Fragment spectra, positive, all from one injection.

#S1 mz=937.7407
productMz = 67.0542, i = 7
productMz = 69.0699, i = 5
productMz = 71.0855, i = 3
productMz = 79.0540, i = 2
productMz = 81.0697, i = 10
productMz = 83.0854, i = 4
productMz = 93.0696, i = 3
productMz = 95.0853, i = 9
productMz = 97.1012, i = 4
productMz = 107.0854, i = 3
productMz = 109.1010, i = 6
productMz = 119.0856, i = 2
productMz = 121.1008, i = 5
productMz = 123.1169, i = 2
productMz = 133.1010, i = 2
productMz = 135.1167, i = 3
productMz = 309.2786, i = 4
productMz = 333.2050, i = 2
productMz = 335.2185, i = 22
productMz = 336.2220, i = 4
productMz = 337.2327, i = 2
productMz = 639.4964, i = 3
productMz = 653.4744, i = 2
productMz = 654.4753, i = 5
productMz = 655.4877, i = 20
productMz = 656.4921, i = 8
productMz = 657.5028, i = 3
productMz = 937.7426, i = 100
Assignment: Tentative composition C57H102NaO8+. It comes off at 701 s.
Peak assignments: 937.7426 C57H102NaO8+ (precursor) | 657.5028 C39H70NaO6+ | 655.4877 C39H68NaO6+ | 653.4744 C39H66NaO6+ | 335.2185 C18H32NaO4+ | 333.2050 C20H29O4+ | 309.2786 C20H37O2+ | 135.1167 C10H15+ | 133.1010 C10H13+ | 123.1169 C9H15+ | 121.1008 C9H13+ | 119.0856 C9H11+ | 109.1010 C8H13+ | 107.0854 C8H11+ | 97.1012 C7H13+ | 95.0853 C7H11+ | 93.0696 C7H9+ | 83.0854 C6H11+ | 81.0697 C6H9+ | 79.0540 C6H7+ | 71.0855 C5H11+ | 69.0699 C5H9+ | 67.0542 C5H7+

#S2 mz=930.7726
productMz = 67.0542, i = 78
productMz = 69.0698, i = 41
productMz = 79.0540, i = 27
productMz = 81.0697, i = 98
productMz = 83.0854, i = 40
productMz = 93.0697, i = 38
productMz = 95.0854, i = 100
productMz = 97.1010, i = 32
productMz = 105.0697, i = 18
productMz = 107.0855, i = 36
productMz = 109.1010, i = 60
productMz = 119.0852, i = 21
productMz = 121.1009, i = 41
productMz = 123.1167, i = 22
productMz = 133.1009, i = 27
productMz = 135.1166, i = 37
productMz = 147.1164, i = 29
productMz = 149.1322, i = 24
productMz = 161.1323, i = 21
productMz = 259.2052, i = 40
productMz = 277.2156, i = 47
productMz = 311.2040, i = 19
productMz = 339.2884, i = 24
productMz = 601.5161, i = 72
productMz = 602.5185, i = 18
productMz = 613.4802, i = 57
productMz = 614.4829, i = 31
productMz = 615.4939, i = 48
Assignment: Likely formula C57H100O8 ([M+NH4]+, ion C57H104NO8+). It comes off at 701 s.
Peak assignments: 613.4802 C39H65O5+ | 601.5161 C39H69O4+ | 339.2884 C21H39O3+ | 277.2156 C18H29O2+ | 259.2052 C18H27O+ | 161.1323 C12H17+ | 149.1322 C11H17+ | 147.1164 C11H15+ | 135.1166 C10H15+ | 133.1009 C10H13+ | 123.1167 C9H15+ | 121.1009 C9H13+ | 119.0852 C9H11+ | 109.1010 C8H13+ | 107.0855 C8H11+ | 105.0697 C8H9+ | 97.1010 C7H13+ | 95.0854 C7H11+ | 93.0697 C7H9+ | 83.0854 C6H11+ | 81.0697 C6H9+ | 79.0540 C6H7+ | 69.0698 C5H9+ | 67.0542 C5H7+

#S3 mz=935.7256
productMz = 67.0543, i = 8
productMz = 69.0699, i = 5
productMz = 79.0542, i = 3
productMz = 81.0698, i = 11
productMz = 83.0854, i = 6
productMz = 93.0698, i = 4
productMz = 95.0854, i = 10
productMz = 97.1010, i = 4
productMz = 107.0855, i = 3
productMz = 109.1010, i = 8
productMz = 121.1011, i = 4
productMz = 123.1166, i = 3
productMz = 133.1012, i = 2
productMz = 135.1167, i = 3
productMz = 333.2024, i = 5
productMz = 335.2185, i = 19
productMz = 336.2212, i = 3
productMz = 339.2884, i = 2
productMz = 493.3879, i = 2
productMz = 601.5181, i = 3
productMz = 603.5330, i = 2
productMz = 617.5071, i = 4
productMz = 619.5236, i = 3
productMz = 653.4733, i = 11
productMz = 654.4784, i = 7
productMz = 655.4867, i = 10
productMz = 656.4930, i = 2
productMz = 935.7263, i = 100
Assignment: Likely formula C57H100O8 ([M+Na]+, ion C57H100NaO8+). It comes off at 702 s.
Peak assignments: 935.7263 C57H100NaO8+ (precursor) | 653.4733 C39H66NaO6+ | 619.5236 C37H72NaO5+ | 601.5181 C39H69O4+ | 493.3879 C30H53O5+ | 339.2884 C21H39O3+ | 335.2185 C18H32NaO4+ | 333.2024 C18H30NaO4+ | 135.1167 C10H15+ | 133.1012 C10H13+ | 123.1166 C9H15+ | 121.1011 C9H13+ | 109.1010 C8H13+ | 107.0855 C8H11+ | 97.1010 C7H13+ | 95.0854 C7H11+ | 93.0698 C7H9+ | 83.0854 C6H11+ | 81.0698 C6H9+ | 79.0542 C6H7+ | 69.0699 C5H9+ | 67.0543 C5H7+

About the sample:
Acquired on: Q Exactive
Method: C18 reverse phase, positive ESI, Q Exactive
Run type: pooled QC
Study: Chemical and Genetic Fungal Diversity
